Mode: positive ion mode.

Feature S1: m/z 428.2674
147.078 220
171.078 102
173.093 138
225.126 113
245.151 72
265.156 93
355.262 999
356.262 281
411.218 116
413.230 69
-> Unassigned. Retention time: 316 s.

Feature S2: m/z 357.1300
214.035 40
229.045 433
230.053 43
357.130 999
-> [M+Na]+ of C18H22O6; a weak lead is COC(=O)CCC(C)=CCc1c(O)c2c(c(C)c1OC)COC2=O or something close to it. Retention time: 342 s.
Possible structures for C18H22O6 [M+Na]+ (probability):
COC(=O)CCC(C)=CCc1c(O)c2c(c(C)c1OC)COC2=O: 0.46
not listed: 0.54
Assigned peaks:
357.130 C18H22NaO6+ precursor
230.053 C11H11NaO4+•
229.045 C11H10NaO4+

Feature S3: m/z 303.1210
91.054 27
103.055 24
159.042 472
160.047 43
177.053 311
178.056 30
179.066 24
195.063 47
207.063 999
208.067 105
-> Tentatively mycophenolic acid, COc1c(C)c2c(c(O)c1CC=C(C)CCC(=O)O)C(=O)OC2 (C17H20O6, [M+H-H2O]+). Likely class: Isocoumarans. Retention time: 293 s.
Possible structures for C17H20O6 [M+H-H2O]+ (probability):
mycophenolic acid, COc1c(C)c2c(c(O)c1CC=C(C)CCC(=O)O)C(=O)OC2: 0.56
COc1c(C)c2c(c(O)c1CC=C(C)CCC(=O)O)CC(=O)O2: 0.03
not listed: 0.41
Assigned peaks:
207.063 C11H11O4+ (C6H8O lost)
195.063 C10H11O4+
177.053 C10H9O3+
159.042 C10H7O2+

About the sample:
Organism or sample type: Homo sapiens
Instrument: impact
Study design: Fecal samples from patients with Crohn's disease or ulcerative colitis who underwent surgery (ileocolonic resection or colectomy) were profiled by untargeted LC-MS/MS. The design allows comparison of the two inflammatory bowel disease groups.
This injection: material: feces; clinical group: ulcerative colitis; treatment: surgery (ileocolonic resection or colectomy)
Project: SEED Grants - IBD Fecal
Keywords: GNPS, IBD, Fecal, Metabolomics
Accession: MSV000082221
